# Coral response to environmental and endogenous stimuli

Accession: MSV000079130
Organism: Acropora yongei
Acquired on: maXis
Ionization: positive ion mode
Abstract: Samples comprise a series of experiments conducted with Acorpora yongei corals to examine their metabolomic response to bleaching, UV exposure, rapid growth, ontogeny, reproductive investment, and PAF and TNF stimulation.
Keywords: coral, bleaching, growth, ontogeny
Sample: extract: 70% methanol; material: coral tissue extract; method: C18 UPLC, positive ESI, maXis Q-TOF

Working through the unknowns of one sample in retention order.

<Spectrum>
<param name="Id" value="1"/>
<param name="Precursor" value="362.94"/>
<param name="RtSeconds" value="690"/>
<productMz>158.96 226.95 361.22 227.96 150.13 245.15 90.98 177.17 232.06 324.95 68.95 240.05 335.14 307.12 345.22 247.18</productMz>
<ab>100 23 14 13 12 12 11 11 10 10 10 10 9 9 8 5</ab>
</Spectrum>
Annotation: Reads as inorganic or metal-containing ion. A better scan would help confirm this.

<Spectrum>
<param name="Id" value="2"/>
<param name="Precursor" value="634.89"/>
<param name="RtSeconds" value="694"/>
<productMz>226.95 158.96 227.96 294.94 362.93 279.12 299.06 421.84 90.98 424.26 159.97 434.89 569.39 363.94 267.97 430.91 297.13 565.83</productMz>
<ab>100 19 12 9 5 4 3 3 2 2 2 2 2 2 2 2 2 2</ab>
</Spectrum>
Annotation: Reads as inorganic or metal-containing ion.

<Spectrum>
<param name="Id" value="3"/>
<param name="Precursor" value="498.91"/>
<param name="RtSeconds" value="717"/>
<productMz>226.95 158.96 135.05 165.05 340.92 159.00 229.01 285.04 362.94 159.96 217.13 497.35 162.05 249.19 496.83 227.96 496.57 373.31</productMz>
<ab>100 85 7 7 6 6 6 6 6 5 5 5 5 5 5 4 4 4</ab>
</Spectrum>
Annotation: Reads as inorganic or metal-containing ion.

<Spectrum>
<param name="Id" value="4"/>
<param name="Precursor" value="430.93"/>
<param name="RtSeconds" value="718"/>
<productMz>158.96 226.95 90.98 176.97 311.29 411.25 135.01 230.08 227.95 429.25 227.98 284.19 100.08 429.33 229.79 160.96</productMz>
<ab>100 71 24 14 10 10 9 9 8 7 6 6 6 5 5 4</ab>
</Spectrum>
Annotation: Reads as inorganic or metal-containing ion.

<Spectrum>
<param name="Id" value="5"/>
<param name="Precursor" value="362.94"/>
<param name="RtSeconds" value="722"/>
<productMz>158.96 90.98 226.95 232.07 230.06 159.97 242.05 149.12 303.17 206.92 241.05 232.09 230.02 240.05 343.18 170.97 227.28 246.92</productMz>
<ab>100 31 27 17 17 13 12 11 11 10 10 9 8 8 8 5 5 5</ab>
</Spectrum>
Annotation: Reads as inorganic or metal-containing ion.

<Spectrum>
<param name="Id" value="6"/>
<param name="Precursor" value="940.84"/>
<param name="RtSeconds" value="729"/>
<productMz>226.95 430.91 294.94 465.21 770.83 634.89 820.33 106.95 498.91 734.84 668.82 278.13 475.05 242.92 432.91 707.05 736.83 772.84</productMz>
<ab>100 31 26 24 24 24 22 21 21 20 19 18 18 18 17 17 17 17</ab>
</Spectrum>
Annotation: Ion formula probably C60H110NO6+. A better scan would help confirm this.

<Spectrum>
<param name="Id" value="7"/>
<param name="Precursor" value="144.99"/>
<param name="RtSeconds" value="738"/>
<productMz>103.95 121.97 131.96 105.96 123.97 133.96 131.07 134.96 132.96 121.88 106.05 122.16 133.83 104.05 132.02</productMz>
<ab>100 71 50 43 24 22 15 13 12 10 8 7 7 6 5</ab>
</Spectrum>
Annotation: Reads as inorganic or metal-containing ion.

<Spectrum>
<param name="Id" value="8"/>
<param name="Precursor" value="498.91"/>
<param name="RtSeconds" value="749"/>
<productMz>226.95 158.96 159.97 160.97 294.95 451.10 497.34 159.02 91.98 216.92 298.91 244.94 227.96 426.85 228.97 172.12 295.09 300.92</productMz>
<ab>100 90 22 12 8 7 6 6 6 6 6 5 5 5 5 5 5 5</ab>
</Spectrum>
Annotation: Reads as inorganic or metal-containing ion.
